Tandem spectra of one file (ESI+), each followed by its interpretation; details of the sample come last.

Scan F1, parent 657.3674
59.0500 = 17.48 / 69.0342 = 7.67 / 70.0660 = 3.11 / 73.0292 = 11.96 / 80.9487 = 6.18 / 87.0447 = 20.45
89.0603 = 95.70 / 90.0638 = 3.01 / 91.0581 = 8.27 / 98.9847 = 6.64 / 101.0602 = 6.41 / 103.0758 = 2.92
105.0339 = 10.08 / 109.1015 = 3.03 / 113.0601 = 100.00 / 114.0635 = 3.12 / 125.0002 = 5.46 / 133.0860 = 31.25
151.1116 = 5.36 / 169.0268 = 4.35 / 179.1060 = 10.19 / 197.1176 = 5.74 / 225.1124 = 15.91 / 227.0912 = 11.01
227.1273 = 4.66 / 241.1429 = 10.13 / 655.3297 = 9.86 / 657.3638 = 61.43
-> [M+Na]+ of C28H58O15; best candidate, uncertain: HO-PEG14-OH, OCCOCCOCCOCCOCCOCCOCCOCCOCCOCCOCCOCCOCCOCCO. Another ion of the same compound would help confirm this. Confidence 0.55. RT 4.0 min.
Fragment ions: 59.0500 = C3H7O+; 69.0342 = C4H5O+; 73.0292 = C3H5O2+; 87.0447 = C4H7O2+; 89.0603 = C4H9O2+; 101.0602 = C5H9O2+; 105.0339 = C7H5O+; 113.0601 = C6H9O2+; 657.3638 = precursor

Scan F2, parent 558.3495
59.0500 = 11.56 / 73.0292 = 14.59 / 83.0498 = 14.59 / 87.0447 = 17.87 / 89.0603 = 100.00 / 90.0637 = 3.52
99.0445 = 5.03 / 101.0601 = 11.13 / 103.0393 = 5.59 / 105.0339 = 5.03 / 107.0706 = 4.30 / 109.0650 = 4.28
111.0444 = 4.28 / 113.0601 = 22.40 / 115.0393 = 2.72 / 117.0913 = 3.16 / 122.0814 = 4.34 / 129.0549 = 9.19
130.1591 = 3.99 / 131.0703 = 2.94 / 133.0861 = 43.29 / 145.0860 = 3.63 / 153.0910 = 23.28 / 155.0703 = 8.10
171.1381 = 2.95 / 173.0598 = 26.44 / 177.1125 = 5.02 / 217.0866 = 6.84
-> Ion formula probably C25H52NO12+. Another ion of the same compound would help confirm this. Confidence 0.66. RT 4.1 min.
Fragment ions: 59.0500 = C3H7O+; 73.0292 = C3H5O2+; 83.0498 = C5H7O+; 87.0447 = C4H7O2+; 89.0603 = C4H9O2+; 99.0445 = C5H7O2+; 101.0601 = C5H9O2+; 103.0393 = C4H7O3+; 105.0339 = C7H5O+; 107.0706 = C4H11O3+; 109.0650 = C7H9O+; 111.0444 = C6H7O2+; 113.0601 = C6H9O2+; 122.0814 = C4H12NO3+; 129.0549 = C6H9O3+; 153.0910 = C9H13O2+; 155.0703 = C8H11O3+; 177.1125 = C8H17O4+; 217.0866 = C13H13O3+

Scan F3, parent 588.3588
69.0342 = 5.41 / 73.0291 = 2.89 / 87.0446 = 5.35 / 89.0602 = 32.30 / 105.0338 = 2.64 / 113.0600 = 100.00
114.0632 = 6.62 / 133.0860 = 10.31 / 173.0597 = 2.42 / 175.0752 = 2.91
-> C26H54NO13+; most likely C26H50O13 as [M+NH4]+. No structure assigned. Confidence 0.81. RT 4.0 min.
Structure candidates for C26H50O13 [M+NH4]+, most likely first: C=C(C)C(=O)OCCOCCOCCOCCOCCOCCOCCOCCOCCOCCOCCO, p=0.60; something else, p=0.40
Fragment ions: 69.0342 = C4H5O+; 87.0446 = C4H7O2+; 89.0602 = C4H9O2+; 113.0600 = C6H9O2+

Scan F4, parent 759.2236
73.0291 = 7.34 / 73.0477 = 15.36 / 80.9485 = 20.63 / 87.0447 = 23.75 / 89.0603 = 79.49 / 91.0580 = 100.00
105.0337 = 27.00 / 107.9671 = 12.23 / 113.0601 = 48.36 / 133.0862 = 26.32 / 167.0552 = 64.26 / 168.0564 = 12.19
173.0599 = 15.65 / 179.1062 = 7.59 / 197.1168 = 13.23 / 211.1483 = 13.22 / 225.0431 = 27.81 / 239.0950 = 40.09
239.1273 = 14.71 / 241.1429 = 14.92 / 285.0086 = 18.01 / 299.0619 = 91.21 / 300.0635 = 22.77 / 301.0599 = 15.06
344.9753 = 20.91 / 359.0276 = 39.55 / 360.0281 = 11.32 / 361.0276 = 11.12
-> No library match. No confident formula. By mass alone: 89.0603 C4H9O2+, 87.0447 C4H7O2+, 73.0291 C3H5O2+. Commonly read as 89.0603 (polyethylene glycol unit), though other structures fit. RT 4.1 min.

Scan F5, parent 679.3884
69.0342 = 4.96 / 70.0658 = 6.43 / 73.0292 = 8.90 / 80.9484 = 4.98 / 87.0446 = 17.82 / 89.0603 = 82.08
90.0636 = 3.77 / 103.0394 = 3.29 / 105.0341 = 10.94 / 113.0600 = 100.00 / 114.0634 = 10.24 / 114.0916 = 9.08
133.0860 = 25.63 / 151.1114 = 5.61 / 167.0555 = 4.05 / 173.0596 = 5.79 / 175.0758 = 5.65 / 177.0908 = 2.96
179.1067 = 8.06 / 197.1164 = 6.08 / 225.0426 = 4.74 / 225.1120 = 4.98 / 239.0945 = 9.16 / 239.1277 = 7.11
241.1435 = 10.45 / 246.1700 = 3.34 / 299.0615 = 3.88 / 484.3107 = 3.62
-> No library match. No confident formula. By mass alone: 89.0603 C4H9O2+, 87.0446 C4H7O2+, 73.0292 C3H5O2+, 70.0658 C4H8N+. Commonly read as 89.0603 (polyethylene glycol unit), though other structures fit. RT 4.1 min.

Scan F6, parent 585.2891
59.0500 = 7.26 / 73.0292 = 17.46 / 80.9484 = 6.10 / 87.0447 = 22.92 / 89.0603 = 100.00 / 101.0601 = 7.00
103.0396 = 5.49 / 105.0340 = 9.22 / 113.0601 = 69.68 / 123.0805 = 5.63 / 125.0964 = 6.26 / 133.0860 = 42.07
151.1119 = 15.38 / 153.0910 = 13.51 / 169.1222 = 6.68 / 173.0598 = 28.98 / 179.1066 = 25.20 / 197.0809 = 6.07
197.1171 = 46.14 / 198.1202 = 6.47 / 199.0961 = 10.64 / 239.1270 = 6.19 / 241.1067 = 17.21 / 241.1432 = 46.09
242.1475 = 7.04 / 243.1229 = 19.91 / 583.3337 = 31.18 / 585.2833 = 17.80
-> Likely dodecaethylene glycol, OCCOCCOCCOCCOCCOCCOCCOCCOCCOCCOCCOCCO (C24H50O13, [M+K]+). Likely class: Organooxygen compounds. Another ion of the same compound would help confirm this. Confidence 0.75. RT 4.1 min.
Fragment ions: 59.0500 = C3H7O+; 73.0292 = C3H5O2+; 87.0447 = C4H7O2+; 89.0603 = C4H9O2+; 101.0601 = C5H9O2+; 103.0396 = C4H7O3+; 105.0340 = C7H5O+; 113.0601 = C6H9O2+; 123.0805 = C8H11O+; 125.0964 = C8H13O+; 151.1119 = C10H15O+; 153.0910 = C9H13O2+; 169.1222 = C10H17O2+; 179.1066 = C11H15O2+; 197.0809 = C10H13O4+; 197.1171 = C11H17O3+; 199.0961 = C10H15O4+; 239.1270 = C13H19O4+; 241.1067 = C12H17O5+; 241.1432 = C13H21O4+; 243.1229 = C12H19O5+

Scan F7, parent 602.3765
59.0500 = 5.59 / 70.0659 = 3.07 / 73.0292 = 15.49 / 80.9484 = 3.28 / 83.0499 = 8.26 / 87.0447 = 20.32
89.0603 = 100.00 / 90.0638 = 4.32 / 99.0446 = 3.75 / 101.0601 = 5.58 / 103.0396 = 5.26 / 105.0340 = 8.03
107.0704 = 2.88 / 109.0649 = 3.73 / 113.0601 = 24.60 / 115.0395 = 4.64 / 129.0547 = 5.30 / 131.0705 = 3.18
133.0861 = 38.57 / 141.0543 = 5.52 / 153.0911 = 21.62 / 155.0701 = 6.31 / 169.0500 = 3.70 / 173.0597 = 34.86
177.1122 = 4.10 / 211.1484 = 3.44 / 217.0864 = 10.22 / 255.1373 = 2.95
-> Ion formula probably C27H56NO13+. Another ion of the same compound would help confirm this. Confidence 0.65. RT 4.1 min.
Fragment ions: 59.0500 = C3H7O+; 73.0292 = C3H5O2+; 83.0499 = C5H7O+; 87.0447 = C4H7O2+; 89.0603 = C4H9O2+; 101.0601 = C5H9O2+; 103.0396 = C4H7O3+; 105.0340 = C7H5O+; 113.0601 = C6H9O2+; 115.0395 = C5H7O3+; 129.0547 = C6H9O3+; 141.0543 = C7H9O3+; 153.0911 = C9H13O2+; 155.0701 = C8H11O3+; 177.1122 = C8H17O4+; 217.0864 = C13H13O3+

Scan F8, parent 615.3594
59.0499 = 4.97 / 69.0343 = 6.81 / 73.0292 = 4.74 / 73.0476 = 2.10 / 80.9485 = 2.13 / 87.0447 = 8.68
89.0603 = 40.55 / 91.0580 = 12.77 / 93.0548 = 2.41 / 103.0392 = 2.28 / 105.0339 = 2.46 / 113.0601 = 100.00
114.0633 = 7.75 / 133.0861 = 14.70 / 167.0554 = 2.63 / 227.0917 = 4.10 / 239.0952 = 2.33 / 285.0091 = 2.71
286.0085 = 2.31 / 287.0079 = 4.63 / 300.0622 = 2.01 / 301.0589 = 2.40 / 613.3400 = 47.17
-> Ion formula probably C28H55O14+. Another ion of the same compound would help confirm this. Confidence 0.73. RT 4.1 min.
Fragment ions: 59.0499 = C3H7O+; 69.0343 = C4H5O+; 73.0292 = C3H5O2+; 87.0447 = C4H7O2+; 89.0603 = C4H9O2+; 113.0601 = C6H9O2+; 227.0917 = C11H15O5+

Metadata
Source: Theonella swinhoei
Mass spectrometer: Q Exactive
Strain: yellow chemotype
Title: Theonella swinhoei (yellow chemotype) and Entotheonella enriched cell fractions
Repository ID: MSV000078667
